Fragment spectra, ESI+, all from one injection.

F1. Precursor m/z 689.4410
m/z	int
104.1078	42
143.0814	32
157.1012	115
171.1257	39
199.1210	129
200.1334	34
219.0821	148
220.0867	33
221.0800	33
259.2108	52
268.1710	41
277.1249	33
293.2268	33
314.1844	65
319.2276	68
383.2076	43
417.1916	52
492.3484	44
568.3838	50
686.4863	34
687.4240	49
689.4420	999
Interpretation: Small ions: 104.1078 C5H14NO+. Possible markers: 104.1078 (choline). No confident formula. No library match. Eluted at 7.6 min.

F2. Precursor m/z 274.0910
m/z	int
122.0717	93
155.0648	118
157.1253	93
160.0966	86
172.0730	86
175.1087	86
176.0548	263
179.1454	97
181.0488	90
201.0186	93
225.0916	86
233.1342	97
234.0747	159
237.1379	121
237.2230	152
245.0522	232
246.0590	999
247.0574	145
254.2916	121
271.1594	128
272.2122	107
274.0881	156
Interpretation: Losses from the precursor: C2H4 to 246.0590. Candidate ion formulas, none certain: C11H16NO7+ (score 0.13, explains 39%). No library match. Eluted at 7.3 min.

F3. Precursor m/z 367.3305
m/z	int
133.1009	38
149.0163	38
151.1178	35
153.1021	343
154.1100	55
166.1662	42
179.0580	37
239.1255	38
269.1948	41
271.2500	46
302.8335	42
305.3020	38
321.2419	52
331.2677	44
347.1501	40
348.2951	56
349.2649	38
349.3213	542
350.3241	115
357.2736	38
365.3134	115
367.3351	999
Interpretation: Losses from the precursor: H2O to 349.3213. Tentative composition C22H43N2O2+. This scan alone may not settle the call. Eluted at 7.6 min.

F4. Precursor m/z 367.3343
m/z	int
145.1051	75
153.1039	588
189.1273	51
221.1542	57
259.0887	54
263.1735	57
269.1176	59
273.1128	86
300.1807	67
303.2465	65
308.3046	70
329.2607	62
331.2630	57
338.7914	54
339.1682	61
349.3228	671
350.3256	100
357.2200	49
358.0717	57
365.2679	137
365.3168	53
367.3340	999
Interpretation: Losses from the precursor: H2O to 349.3228. Tentative composition C22H43N2O2+. This scan alone may not settle the call. Eluted at 7.5 min.

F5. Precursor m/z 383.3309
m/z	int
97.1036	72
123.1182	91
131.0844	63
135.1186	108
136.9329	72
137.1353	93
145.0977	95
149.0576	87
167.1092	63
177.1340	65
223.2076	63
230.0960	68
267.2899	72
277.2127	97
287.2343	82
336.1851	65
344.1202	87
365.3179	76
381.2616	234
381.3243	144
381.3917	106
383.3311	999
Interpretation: Losses from the precursor: H2O to 365.3179. Tentative composition C27H43O+. This scan alone may not settle the call. Eluted at 7.5 min.

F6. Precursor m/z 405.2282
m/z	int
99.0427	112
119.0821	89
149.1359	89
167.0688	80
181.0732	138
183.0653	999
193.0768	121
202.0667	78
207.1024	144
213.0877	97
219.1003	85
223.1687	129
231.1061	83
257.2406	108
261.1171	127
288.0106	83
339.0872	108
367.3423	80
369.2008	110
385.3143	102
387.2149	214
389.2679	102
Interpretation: Losses from the precursor: H2O to 387.2149. Tentative composition C23H33O6+. This scan alone may not settle the call. Eluted at 7.5 min.

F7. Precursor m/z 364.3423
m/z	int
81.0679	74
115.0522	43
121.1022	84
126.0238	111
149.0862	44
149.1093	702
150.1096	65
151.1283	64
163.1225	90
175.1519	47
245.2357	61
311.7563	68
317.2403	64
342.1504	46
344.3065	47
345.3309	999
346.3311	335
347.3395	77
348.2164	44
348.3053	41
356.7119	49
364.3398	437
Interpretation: Losses from the precursor: H2O to 346.3311. Small ions: 121.1022 C9H13+. No confident formula. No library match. Eluted at 8.2 min.

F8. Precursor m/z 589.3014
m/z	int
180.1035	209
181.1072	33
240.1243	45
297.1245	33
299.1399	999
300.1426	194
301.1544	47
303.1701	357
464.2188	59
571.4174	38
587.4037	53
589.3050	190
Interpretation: Fragments: 303.1701 C17H23N2O3+, 301.1544 C17H21N2O3+, 180.1035 C10H14NO2+. [M+H]+ of C33H40N4O6; a weak lead is C=CC1=C(C)C(Cc2[nH]c(Cc3[nH]c(C=C4NC(=O)C(C)=C4CC)c(C)c3CCC(=O)O)c(CCC(=O)O)c2C)NC1=O or something close to it. Likely class: Tetrapyrroles and derivatives. Eluted at 8.3 min.

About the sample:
Source: Mus musculus
MS platform: maXis
Sample: method: reverse phase C18, ESI positive, maXis Impact HD; strain: C57Bl/6; material: feces; antibiotics: none; treatment: high-fat diet; genotype: Rag1 knockout; extract: ethanol-water (9:1); time: 11 months; health: NASH, obese, no b or t cells
Title: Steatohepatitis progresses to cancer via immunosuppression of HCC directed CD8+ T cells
